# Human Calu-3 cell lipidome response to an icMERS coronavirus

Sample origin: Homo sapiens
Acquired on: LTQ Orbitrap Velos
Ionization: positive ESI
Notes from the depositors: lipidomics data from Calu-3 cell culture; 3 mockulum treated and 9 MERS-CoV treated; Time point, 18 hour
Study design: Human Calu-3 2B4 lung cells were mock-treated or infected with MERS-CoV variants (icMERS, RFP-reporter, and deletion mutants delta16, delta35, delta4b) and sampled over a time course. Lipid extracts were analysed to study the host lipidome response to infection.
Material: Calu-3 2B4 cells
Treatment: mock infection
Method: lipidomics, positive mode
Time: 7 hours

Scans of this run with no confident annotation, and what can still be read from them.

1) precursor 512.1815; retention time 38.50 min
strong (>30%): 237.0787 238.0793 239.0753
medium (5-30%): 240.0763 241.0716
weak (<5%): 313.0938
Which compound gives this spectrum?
Formula: undetermined. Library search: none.

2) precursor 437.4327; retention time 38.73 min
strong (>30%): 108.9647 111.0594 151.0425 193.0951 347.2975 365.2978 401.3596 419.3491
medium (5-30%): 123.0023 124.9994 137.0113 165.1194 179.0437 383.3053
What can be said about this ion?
Composition C29H57O2+; not identified further. This scan alone may not settle the call. Some main peaks are unassigned, so the spectrum may be mixed.

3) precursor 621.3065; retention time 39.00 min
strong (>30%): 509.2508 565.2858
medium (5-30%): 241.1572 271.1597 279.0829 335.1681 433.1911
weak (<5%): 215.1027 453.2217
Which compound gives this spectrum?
Composition C33H51O7P2+; not identified further. This scan alone may not settle the call.

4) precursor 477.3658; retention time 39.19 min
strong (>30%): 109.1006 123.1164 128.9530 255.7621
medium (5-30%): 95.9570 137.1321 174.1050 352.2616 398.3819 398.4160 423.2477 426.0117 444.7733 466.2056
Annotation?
Best ion formula, uncertain: C28H49N2O4+. This scan alone may not settle the call.

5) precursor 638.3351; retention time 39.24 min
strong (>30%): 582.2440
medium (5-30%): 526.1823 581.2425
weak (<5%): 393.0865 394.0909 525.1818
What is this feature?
Best ion formula, uncertain: C33H54NO7P2+. Another ion of the same compound would help confirm this. Some main peaks are unassigned, so the spectrum may be mixed.

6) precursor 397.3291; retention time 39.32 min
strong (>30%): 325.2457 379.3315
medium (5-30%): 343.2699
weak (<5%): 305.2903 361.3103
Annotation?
Best ion formula, uncertain: C24H45O4+. This scan alone may not settle the call. Some main peaks are unassigned, so the spectrum may be mixed.

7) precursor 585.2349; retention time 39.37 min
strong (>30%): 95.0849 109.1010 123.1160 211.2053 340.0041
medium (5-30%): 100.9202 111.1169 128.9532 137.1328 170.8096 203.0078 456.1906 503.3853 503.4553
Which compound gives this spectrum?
By mass alone: 137.1328 C10H17+, 123.1160 C9H15+, 111.1169 C8H15+, 109.1010 C8H13+, 95.0849 C7H11+. Formula: undetermined. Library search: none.

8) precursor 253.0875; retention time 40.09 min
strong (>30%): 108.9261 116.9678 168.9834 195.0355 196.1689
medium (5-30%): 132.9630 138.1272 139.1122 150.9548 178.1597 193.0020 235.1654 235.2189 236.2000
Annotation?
Formula: undetermined. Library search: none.

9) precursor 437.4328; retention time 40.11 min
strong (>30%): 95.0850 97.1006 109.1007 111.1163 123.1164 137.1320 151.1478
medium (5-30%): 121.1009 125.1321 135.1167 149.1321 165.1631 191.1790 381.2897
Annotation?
Ion C29H57O2+, likely [M+H]+ of C29H56O2; structure open. (p = 0.85).
Fragment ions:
- m/z 191.1790 C14H23+
- m/z 165.1631 C12H21+
- m/z 151.1478 C11H19+
- m/z 149.1321 C11H17+
- m/z 137.1320 C10H17+
- m/z 135.1167 C10H15+
- m/z 125.1321 C9H17+
- m/z 123.1164 C9H15+
- m/z 121.1009 C9H13+
- m/z 111.1163 C8H15+
- m/z 109.1007 C8H13+
- m/z 97.1006 C7H13+
- m/z 95.0850 C7H11+

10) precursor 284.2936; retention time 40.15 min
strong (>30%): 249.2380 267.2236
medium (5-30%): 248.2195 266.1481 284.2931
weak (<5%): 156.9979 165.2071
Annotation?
Best ion formula, uncertain: C18H38NO+. This scan alone may not settle the call. Some main peaks are unassigned, so the spectrum may be mixed.

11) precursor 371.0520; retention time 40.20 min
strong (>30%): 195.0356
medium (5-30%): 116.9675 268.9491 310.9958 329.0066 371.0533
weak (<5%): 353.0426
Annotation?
Reads as metal adduct ion. (p = 0.78)

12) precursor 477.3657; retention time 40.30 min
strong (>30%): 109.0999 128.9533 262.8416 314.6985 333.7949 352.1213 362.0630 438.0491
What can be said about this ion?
Best ion formula, uncertain: C28H49N2O4+. This scan alone may not settle the call.

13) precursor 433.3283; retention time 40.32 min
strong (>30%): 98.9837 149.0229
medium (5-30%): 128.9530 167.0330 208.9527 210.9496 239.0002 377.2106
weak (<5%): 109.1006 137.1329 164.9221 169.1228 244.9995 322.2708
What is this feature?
Best ion formula, uncertain: C27H45O4+. (p = 0.58).
Fragment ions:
- m/z 167.0330 C8H7O4+
- m/z 149.0229 C8H5O3+
- m/z 137.1329 C10H17+
- m/z 109.1006 C8H13+
Ranked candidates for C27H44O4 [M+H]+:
- 2-O-decyl 1-O-nonyl benzene-1,2-dicarboxylate, CCCCCCCCCCOC(=O)c1ccccc1C(=O)OCCCCCCCCC 0.16
- not listed 0.84

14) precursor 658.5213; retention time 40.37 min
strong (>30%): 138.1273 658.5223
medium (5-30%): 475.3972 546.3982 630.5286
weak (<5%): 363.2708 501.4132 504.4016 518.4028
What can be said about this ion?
Neutral losses: CO to 630.5286. Candidate ion formulas, none certain: C37H72NO8+, score 0.83. The first would be C37H71NO8 as [M+H]+. Under C37H72NO8+: fragment formulas: 630.5286 C36H72NO7+, 546.3982 C29H56NO8+, 518.4028 C28H56NO7+, 501.4132 C29H57O6+, 475.3972 C27H55O6+, 138.1273 C9H16N+. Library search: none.

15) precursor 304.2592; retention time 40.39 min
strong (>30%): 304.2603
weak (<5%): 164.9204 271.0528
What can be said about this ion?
Composition C18H35NNaO+; not identified further. Another ion of the same compound would help confirm this.

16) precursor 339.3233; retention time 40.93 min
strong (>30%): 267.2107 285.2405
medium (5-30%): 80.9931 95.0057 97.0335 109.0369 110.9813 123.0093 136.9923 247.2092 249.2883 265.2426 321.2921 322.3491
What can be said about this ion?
Composition C22H43O2+; not identified further. This scan alone may not settle the call. Some main peaks are unassigned, so the spectrum may be mixed.

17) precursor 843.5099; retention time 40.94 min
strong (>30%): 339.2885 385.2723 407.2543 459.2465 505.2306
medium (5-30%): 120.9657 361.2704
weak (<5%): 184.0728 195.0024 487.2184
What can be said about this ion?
Best ion formula, uncertain: C46H77NaO10P+.
Fragment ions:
- m/z 505.2306 C25H39NaO7P+
- m/z 459.2465 C21H41NaO7P+
- m/z 385.2723 C25H37O3+
- m/z 361.2704 C21H38NaO3+
- m/z 339.2885 C21H39O3+
- m/z 195.0024 C3H9NaO6P+

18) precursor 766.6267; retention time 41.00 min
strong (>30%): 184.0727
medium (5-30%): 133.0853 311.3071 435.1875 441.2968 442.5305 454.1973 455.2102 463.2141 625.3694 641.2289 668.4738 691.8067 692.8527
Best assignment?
By mass alone: 133.0853 C6H13O3+. Formula: undetermined. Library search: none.

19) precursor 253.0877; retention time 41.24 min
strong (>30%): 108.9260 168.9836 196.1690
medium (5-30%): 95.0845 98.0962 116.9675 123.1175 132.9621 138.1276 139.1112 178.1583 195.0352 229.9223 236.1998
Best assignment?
By mass alone: 139.1112 C9H15O+. Formula: undetermined. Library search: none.

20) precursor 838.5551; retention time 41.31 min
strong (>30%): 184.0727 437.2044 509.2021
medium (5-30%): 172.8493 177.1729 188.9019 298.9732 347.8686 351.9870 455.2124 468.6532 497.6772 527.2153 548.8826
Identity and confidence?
Best ion formula, uncertain: C46H81NO10P+. Another ion of the same compound would help confirm this. Some main peaks are unassigned, so the spectrum may be mixed.

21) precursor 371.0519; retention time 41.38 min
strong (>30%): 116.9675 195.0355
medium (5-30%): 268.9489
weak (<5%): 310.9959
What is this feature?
Reads as metal adduct ion. (p = 0.78)

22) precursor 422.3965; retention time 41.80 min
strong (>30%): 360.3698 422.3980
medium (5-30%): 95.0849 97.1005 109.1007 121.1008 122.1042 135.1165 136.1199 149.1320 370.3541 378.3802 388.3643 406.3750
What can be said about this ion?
Best ion formula, uncertain: C27H52NO2+. This scan alone may not settle the call.

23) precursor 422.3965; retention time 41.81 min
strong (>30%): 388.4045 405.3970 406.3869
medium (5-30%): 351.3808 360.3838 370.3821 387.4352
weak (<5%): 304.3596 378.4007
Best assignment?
Best ion formula, uncertain: C27H52NO2+. This scan alone may not settle the call. Some main peaks are unassigned, so the spectrum may be mixed.

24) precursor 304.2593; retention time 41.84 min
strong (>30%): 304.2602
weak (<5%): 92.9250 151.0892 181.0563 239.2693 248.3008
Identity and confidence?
Composition C18H35NNaO+; not identified further. Another ion of the same compound would help confirm this.

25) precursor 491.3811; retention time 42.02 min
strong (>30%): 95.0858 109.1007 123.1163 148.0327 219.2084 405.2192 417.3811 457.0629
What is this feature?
Ion C29H51N2O4+, likely [M+NH4]+ of C29H47NO4; structure open.

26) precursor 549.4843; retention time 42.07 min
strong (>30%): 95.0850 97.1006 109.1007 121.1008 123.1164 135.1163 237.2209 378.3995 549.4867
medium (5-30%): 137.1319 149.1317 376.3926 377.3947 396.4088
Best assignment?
Ion C35H65O4+, likely [M+H-H2O]+ of C35H66O5; structure open. (p = 0.87).
Fragment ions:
- m/z 549.4867 precursor
- m/z 237.2209 C16H29O+
- m/z 149.1317 C11H17+
- m/z 137.1319 C10H17+
- m/z 135.1163 C10H15+
- m/z 123.1164 C9H15+
- m/z 121.1008 C9H13+
- m/z 109.1007 C8H13+
- m/z 97.1006 C7H13+
- m/z 95.0850 C7H11+

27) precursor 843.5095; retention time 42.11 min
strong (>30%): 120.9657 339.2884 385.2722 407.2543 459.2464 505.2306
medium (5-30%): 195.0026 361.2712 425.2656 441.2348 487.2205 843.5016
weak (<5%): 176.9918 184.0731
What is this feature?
Best ion formula, uncertain: C46H77NaO10P+.
Fragment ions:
- m/z 505.2306 C25H39NaO7P+
- m/z 487.2205 C25H37NaO6P+
- m/z 459.2464 C21H41NaO7P+
- m/z 385.2722 C25H37O3+
- m/z 361.2712 C21H38NaO3+
- m/z 339.2884 C21H39O3+
- m/z 195.0026 C3H9NaO6P+
- m/z 176.9918 C3H7NaO5P+

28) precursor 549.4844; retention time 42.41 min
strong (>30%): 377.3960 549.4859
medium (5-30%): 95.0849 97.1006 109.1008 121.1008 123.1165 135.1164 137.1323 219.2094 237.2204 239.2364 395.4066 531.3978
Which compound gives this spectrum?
Composition C35H65O4+; not identified further. (p = 0.99).
Fragment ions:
- m/z 549.4859 precursor
- m/z 239.2364 C16H31O+
- m/z 237.2204 C16H29O+
- m/z 219.2094 C16H27+
- m/z 137.1323 C10H17+
- m/z 135.1164 C10H15+
- m/z 123.1165 C9H15+
- m/z 121.1008 C9H13+
- m/z 109.1008 C8H13+
- m/z 97.1006 C7H13+
- m/z 95.0849 C7H11+

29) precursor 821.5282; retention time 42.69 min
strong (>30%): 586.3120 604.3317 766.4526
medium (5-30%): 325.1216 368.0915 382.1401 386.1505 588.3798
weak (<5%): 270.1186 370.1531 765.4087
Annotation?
Best ion formula, uncertain: C46H78O10P+. This scan alone may not settle the call.
